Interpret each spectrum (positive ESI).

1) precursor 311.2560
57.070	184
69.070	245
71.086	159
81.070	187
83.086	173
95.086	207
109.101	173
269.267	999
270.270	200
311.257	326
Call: Fragments with one fitting formula: 95.086 C7H11+, 81.070 C6H9+, 69.070 C5H9+. Retention 7.6 min.

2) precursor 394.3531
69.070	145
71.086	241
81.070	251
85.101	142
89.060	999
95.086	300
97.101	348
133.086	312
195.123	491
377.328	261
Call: Neutral losses: NH3 to 377.328. Likely formula C21H44O5 ([M+NH4]+, ion C21H48NO5+). Class: Organooxygen compounds. This scan alone may not settle the call. (p = 0.90). Retention 7.6 min.
Chance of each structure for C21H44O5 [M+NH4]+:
- 2-[2-[2-(2-tridecoxyethoxy)ethoxy]ethoxy]ethanol, CCCCCCCCCCCCCOCCOCCOCCOCCO: 0.10
- none of these: 0.90

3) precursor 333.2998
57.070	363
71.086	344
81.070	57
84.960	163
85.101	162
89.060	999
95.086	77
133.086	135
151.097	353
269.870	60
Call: Assigned ions: 151.097 C6H15O4+, 85.101 C6H13+, 71.086 C5H11+, 57.070 C4H9+. Tentatively 2-[2-(2-tridecoxyethoxy)ethoxy]ethanol, CCCCCCCCCCCCCOCCOCCOCCO or a related isomer (C19H40O4, [M+H]+). Class: Organooxygen compounds. (p = 0.63). Retention 7.6 min.
Chance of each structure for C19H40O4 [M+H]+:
- 2-[2-(2-tridecoxyethoxy)ethoxy]ethanol, CCCCCCCCCCCCCOCCOCCOCCO: 0.63
- 2-[2-[2-(11-methyldodecoxy)ethoxy]ethoxy]ethanol, CC(C)CCCCCCCCCCOCCOCCOCCO: 0.04
- none of these: 0.33

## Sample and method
Species: Mus musculus
Mass spectrometer: Q Exactive
Extract: methanol-water (4:1)
Health: healthy
Treatment: control (no sleep deprivation)
Method: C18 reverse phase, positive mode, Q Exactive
Material: serum
Strain: C57BL/6N
Study: ONR Primary - plasma
